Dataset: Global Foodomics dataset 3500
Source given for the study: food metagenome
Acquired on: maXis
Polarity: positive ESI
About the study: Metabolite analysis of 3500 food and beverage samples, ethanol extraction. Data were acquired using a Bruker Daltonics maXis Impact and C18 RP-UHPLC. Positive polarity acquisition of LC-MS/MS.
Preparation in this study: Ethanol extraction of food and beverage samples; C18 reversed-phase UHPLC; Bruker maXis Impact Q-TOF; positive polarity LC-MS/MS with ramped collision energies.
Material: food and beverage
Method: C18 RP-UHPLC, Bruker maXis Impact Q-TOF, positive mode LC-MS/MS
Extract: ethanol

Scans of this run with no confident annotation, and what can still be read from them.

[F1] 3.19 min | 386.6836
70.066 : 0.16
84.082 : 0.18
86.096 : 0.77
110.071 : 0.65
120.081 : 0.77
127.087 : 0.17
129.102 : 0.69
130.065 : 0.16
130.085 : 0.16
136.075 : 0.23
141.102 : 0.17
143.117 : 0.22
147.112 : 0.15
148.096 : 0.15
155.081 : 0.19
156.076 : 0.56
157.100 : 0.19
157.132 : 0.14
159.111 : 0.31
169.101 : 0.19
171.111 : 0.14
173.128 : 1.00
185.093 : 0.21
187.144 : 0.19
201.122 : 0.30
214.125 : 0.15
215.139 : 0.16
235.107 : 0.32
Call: Small ions: 169.101 C13H13+, 148.096 C6H14NO3+, 147.112 C6H15N2O2+, 130.065 C9H8N+, 127.087 C6H11N2O+, 86.096 C5H12N+, 70.066 C4H8N+.

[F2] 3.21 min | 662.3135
130.064 : 0.12 C9H8N+
147.076 : 0.35 C5H11N2O3+
159.091 : 1.00 C10H11N2+
160.093 : 0.13
201.123 : 0.22 C9H17N2O3+
213.088 : 0.06 C10H9N6+
229.117 : 0.38 C10H17N2O4+
230.116 : 0.13
231.098 : 0.06
248.124 : 0.71
249.124 : 0.07
260.140 : 0.10
271.106 : 0.07 C15H15N2O3+
288.133 : 0.21 C15H18N3O3+
298.136 : 0.06
316.129 : 0.06
387.190 : 0.06 C21H27N2O5+
399.168 : 0.09
415.196 : 0.14
416.197 : 0.14 C13H30N5O10+
417.180 : 0.16
430.228 : 0.07 C18H32N5O7+
434.203 : 0.25
435.205 : 0.07
498.235 : 0.06
516.244 : 0.18 C25H34N5O7+
644.300 : 0.08 C30H42N7O9+ (H2O lost)
662.313 : 0.20 precursor
Call: Tentative composition C30H44N7O10+. Confidence 0.79.
Possible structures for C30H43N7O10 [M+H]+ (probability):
- CC(NC(=O)CNC(=O)C(NC(=O)C(NC(=O)C(CCC(=O)O)NC(=O)C(N)Cc1c[nH]c2ccccc12)C(C)C)C(C)O)C(=O)O (in silico): 0.06
- CC(C)CC(NC(=O)C(N)Cc1c[nH]c2ccccc12)C(=O)NC(CCC(=O)O)C(=O)NC(CC(N)=O)C(=O)NC(C(=O)O)C(C)O: 0.05
- CC(NC(=O)CN)C(=O)NC(CCC(=O)O)C(=O)NC(C(=O)NC(Cc1c[nH]c2ccccc12)C(=O)NC(C(=O)O)C(C)C)C(C)O: 0.04
- CC(C)C(NC(=O)C(CCC(=O)O)NC(=O)C(N)Cc1c[nH]c2ccccc12)C(=O)NC(C(=O)NC(CCC(N)=O)C(=O)O)C(C)O (in silico): 0.04
- something else: 0.81

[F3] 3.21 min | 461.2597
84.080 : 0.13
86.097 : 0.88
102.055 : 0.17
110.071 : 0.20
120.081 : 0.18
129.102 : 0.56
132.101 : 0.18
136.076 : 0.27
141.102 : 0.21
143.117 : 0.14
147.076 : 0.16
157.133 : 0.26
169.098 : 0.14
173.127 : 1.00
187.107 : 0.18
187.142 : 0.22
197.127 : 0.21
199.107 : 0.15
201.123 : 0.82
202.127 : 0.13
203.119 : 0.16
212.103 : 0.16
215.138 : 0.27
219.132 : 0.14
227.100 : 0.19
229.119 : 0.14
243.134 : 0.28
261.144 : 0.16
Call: Small ions: 147.076 C5H11N2O3+, 136.076 C8H10NO+, 110.071 C5H8N3+, 102.055 C4H8NO2+, 86.097 C5H12N+, 84.080 C5H10N+. Candidate ion formulas, none certain: C20H37N4O8+ 0.13.
